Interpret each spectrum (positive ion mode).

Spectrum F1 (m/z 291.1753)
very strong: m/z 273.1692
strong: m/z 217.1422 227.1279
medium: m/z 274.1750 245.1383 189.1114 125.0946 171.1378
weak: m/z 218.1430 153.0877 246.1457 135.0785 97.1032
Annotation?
Losses from the precursor: H2O to 273.1692. Candidate ion formulas, none certain: C14H27O6+ 0.19. Retention time: 4.1 min.

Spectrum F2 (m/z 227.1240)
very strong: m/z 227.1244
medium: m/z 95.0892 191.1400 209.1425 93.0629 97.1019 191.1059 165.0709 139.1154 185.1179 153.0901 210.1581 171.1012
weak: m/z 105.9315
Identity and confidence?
Losses from the precursor: 2 H2O to 191.1059. By mass alone: 97.1019 C7H13+. Retention time: 4.4 min.

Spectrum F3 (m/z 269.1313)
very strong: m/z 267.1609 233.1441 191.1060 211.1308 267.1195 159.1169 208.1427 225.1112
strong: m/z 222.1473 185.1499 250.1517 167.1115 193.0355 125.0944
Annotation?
Composition C12H22NaO5+; not identified further. Another ion of the same compound would help confirm this. Retention time: 4.1 min.

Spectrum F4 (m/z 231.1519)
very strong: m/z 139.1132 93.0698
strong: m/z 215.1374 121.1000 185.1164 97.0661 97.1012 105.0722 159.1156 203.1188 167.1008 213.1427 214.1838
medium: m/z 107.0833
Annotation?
Losses from the precursor: H2O to 213.1427. By mass alone: 97.1012 C7H13+. Retention time: 4.8 min.

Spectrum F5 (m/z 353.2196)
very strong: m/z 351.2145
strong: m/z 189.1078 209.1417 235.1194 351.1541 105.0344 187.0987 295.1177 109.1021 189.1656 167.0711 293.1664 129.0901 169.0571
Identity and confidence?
By mass alone: 109.1021 C8H13+. Retention time: 4.3 min.

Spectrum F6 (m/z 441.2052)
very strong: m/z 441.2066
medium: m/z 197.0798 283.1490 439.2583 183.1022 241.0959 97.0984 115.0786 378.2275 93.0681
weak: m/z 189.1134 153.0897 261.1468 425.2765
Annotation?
Losses from the precursor: C6H12O6 to 261.1468. Composition C20H34NaO9+; not identified further. Another ion of the same compound would help confirm this. Retention time: 4.2 min.

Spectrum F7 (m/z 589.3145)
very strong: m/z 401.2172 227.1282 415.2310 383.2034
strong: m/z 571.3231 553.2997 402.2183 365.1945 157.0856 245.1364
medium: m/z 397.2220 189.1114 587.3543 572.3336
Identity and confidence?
Losses from the precursor: 2 H2O to 553.2997. Peaks explained: 415.2310 C21H35O8+, 401.2172 C20H33O8+, 383.2034 C20H31O7+, 227.1282 C12H19O4+. Tentative composition C29H49O12+. Retention time: 5.1 min.

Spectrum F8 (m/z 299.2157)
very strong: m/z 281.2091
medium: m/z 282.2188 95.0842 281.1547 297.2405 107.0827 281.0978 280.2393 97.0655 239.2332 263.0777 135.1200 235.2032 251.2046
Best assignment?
Losses from the precursor: H2O to 281.2091. Retention time: 5.3 min.

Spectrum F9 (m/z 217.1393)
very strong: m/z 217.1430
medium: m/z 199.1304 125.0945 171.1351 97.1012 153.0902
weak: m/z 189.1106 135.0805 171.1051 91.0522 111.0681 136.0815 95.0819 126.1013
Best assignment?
Losses from the precursor: H2O to 199.1304, C2H4 to 189.1106, CH2O2 to 171.1351. Retention time: 4.4 min.

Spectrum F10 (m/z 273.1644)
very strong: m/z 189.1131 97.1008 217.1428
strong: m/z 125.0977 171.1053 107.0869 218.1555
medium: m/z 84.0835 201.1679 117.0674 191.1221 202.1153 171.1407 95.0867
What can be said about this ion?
By mass alone: 125.0977 C8H13O+, 107.0869 C8H11+, 97.1008 C7H13+, 95.0867 C7H11+. Retention time: 4.1 min.

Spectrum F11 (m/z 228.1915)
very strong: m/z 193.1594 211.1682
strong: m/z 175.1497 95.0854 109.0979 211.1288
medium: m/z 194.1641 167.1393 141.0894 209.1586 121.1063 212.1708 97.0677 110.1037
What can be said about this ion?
Losses from the precursor: NH3 to 211.1682. Retention time: 4.6 min.

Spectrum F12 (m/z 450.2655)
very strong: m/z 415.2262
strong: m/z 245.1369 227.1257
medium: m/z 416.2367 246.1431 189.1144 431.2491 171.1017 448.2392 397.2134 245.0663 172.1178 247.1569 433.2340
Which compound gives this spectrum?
Tentative composition C21H40NO9+. Retention time: 4.5 min.

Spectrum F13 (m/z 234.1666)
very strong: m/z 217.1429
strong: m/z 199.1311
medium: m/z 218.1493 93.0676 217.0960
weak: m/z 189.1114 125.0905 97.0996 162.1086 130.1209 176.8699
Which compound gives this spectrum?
Losses from the precursor: NH3 to 217.1429, H2O + NH3 to 199.1311. Candidate ion formulas, none certain: C11H24NO4+ 0.11. Retention time: 4.4 min.

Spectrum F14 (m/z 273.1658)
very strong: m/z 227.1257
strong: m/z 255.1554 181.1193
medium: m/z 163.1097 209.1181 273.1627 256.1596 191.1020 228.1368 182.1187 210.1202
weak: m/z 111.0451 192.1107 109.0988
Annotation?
Losses from the precursor: C2H6O to 227.1257. Candidate ion formulas, none certain: C12H26NaO5+ 0.11. Retention time: 4.5 min.

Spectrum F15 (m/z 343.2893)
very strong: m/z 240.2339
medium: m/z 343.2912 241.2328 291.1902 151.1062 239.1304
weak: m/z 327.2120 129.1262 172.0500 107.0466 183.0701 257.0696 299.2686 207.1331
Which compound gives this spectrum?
Peaks explained: 240.2339 C15H30NO+, 129.1262 C8H17O+, 107.0466 C2H7N2O3+. Tentative composition C19H39N2O3+. (p = 0.79). Retention time: 4.7 min.

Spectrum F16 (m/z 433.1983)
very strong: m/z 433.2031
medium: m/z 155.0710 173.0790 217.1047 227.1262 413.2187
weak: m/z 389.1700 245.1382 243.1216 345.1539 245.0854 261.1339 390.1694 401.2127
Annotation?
Possibly a dimer of the ion at 217.1047. Retention time: 4.2 min.

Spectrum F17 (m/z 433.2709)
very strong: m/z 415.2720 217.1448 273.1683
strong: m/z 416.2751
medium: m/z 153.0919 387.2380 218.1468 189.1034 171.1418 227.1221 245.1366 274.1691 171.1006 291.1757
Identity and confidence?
Tentative composition C25H33N6O+. This scan alone may not settle the call. Much of the strong signal is not assigned to this ion. Retention time: 5.2 min.

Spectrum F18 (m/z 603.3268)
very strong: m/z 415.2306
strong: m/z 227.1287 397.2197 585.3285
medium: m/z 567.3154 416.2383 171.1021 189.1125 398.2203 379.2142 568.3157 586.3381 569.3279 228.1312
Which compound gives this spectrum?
Losses from the precursor: 2 H2O to 567.3154. Fragment formulas: 585.3285 C30H49O11+, 567.3154 C30H47O10+, 415.2306 C21H35O8+, 397.2197 C21H33O7+, 227.1287 C12H19O4+, 171.1021 C9H15O3+. Tentative composition C30H51O12+. Retention time: 5.3 min.

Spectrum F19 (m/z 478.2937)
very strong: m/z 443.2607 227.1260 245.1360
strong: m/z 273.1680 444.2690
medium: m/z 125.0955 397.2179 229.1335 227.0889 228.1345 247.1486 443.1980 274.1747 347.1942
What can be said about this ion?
Losses from the precursor: H2O + NH3 to 443.2607. Candidate ion formulas, none certain: C27H44NO4S+ 0.21. Retention time: 5.3 min.

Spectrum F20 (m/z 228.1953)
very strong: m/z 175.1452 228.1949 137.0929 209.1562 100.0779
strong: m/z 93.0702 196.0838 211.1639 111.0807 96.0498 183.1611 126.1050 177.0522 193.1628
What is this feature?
Fragment formulas: 111.0807 C7H11O+, 93.0702 C7H9+. Tentative composition C13H26NO2+. Much of the strong signal is not assigned to this ion. Retention time: 4.5 min.

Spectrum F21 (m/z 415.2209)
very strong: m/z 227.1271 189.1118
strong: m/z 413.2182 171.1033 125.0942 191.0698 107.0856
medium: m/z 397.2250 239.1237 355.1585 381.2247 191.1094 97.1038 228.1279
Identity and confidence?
No confident match or formula. Retention time: 4.4 min.

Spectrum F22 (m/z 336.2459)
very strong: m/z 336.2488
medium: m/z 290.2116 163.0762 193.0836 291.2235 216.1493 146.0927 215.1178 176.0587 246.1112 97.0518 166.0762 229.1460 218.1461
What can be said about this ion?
Candidate ion formulas, none certain: C15H34N3O5+ 0.22. Retention time: 4.6 min.

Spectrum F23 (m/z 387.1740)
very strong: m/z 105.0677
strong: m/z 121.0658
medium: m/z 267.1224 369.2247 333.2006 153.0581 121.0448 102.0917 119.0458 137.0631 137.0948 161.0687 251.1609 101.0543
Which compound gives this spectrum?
Tentative composition C22H27O6+. This scan alone may not settle the call. Much of the strong signal is not assigned to this ion. Retention time: 4.8 min.

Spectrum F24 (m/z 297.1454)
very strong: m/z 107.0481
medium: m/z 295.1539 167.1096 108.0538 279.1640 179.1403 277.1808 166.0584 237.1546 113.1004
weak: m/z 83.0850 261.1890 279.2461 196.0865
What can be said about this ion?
Assigned ions: 107.0481 C7H7O+, 83.0850 C6H11+. Likely formula C19H20O3 ([M+H]+, ion C19H21O3+). (p = 0.82). Retention time: 4.5 min.
Ranked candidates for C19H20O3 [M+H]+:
Platyphyllenone, O=C(C=CCCc1ccc(O)cc1)CCc1ccc(O)cc1, p=42%
something else, p=58%

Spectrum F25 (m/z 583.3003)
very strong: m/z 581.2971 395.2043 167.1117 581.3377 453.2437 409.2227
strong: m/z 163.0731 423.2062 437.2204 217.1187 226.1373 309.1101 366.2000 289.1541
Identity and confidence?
Tentative composition C28H48NaO11+. Another ion of the same compound would help confirm this. (p = 0.77). Retention time: 5.1 min.

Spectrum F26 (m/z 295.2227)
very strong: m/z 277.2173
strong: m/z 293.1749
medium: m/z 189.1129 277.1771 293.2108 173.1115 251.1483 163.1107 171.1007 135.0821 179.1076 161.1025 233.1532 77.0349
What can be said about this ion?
Candidate ion formulas, none certain: C18H31O3+ 0.26. Retention time: 4.3 min.

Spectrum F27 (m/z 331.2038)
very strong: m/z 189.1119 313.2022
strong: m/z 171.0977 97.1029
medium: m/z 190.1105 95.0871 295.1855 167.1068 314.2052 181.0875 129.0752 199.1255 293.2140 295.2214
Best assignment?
By mass alone: 97.1029 C7H13+, 95.0871 C7H11+. Retention time: 4.8 min.

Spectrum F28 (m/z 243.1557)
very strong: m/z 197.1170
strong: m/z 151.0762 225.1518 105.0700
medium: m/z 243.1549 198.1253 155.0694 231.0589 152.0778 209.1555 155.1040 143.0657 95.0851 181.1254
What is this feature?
Losses from the precursor: C2H6O to 197.1170. Retention time: 4.2 min.

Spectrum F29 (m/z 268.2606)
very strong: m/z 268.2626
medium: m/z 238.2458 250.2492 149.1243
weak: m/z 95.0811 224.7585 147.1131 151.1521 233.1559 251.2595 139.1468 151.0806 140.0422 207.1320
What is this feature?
Tentative composition C17H34NO+. Another ion of the same compound would help confirm this. Retention time: 5.2 min.

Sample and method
Organism: Mus musculus
Mass spectrometer: maXis
Preparation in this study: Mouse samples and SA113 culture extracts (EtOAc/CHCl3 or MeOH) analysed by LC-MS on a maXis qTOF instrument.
Group: G2
Dataset: Staphylococcus aureus SA113 - Mice atopic dermatitis experiments
Tags: atopic dermatitis, Staphylococcus aureus
MassIVE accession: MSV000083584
